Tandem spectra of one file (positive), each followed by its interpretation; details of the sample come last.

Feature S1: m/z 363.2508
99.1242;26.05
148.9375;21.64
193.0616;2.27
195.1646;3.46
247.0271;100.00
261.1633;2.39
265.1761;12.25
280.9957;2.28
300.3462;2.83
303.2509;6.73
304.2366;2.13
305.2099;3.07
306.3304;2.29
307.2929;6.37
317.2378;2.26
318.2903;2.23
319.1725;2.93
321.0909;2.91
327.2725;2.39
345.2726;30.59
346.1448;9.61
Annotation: Tentative composition C22H35O4+. Much of the strong signal is not assigned to this ion. Observed at 1511 s.

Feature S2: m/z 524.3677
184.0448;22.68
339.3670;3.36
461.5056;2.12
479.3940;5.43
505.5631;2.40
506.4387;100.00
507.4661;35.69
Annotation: Ion formula C26H55NO7P+; adduct and structure open. Much of the strong signal is not assigned to this ion. Observed at 1523 s.

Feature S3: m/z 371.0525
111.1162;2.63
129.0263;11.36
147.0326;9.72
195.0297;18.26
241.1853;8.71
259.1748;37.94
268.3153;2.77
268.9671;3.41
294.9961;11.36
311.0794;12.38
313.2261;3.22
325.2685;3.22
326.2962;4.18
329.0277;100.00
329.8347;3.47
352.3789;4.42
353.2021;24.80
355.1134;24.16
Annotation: Likely metal adduct ion. A better scan would help confirm this. Observed at 1545 s.

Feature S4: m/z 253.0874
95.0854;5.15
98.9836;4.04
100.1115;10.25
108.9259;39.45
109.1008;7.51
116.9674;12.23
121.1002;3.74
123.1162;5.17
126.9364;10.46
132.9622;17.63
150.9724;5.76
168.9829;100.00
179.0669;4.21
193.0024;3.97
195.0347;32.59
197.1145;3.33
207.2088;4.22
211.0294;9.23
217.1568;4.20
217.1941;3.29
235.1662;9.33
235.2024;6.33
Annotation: By mass alone: 123.1162 C9H15+, 109.1008 C8H13+, 95.0854 C7H11+. Observed at 1503 s.

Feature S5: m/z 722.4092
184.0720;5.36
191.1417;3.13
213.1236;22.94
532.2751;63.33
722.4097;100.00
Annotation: C42H57N3NaO6+; most likely C42H57N3O6 as [M+Na]+. No structure assigned. Likely class: Benzene and substituted derivatives. Observed at 1536 s.
Fragment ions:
184.0720: C10H11NNaO+
191.1417: C13H19O+
213.1236: C13H18NaO+
532.2751: C29H39N3NaO5+
722.4097: C42H57N3NaO6+ precursor
Structure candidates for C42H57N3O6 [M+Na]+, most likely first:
Antioxidant TH-1790, Cc1cc(C(C)(C)C)c(O)c(C)c1Cn1c(=O)n(Cc2c(C)cc(C(C)(C)C)c(O)c2C)c(=O)n(Cc2c(C)cc(C(C)(C)C)c(O)c2C)c1=O: 0.30
CCc1cc(Cn2c(=O)n(Cc3cc(CC)c(O)c(C(C)(C)C)c3)c(=O)n(Cc3cc(CC)c(O)c(C(C)(C)C)c3)c2=O)cc(C(C)(C)C)c1O: 0.04
CC(C)c1cc(Cn2c(=O)n(Cc3cc(C(C)C)c(O)c(C(C)C)c3)c(=O)n(Cc3cc(C(C)C)c(O)c(C(C)C)c3)c2=O)cc(C(C)C)c1O: 0.04
not listed: 0.62

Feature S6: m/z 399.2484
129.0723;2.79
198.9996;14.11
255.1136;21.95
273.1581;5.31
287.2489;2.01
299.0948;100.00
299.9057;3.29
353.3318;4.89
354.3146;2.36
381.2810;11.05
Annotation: Ion formula C18H40O7P+; adduct and structure open. A better scan would help confirm this. Much of the strong signal is not assigned to this ion. Observed at 1510 s.

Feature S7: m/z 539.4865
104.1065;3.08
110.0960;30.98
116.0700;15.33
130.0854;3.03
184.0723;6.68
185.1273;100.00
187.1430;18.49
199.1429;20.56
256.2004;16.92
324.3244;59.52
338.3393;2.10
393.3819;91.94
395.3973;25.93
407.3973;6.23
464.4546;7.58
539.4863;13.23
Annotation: By mass alone: 116.0700 C5H10NO2+, 110.0960 C7H12N+. Candidate ion formulas, none certain: C31H63N4O3+ (score 0.21, explains 92%). Observed at 1496 s.

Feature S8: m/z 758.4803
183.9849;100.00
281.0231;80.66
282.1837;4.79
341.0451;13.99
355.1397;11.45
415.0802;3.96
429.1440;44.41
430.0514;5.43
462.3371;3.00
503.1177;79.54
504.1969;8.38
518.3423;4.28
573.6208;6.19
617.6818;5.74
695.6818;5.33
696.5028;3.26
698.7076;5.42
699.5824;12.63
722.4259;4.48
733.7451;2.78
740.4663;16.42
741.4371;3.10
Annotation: Tentative composition C44H64N5O6+. Another ion of the same compound would help confirm this. Observed at 1526 s.

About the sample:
Organism: Mus musculus
Mass spectrometer: LTQ Orbitrap Velos Pro
Preparation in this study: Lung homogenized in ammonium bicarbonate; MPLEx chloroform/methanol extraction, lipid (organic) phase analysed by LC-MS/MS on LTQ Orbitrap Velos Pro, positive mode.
Sample metadata: time: 4 days; material: lung; method: lipidomics LC-MS/MS positive mode, LTQ Orbitrap Velos Pro
Data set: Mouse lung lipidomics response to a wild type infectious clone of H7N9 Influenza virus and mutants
Tags: omics, lipidomics, H7N9
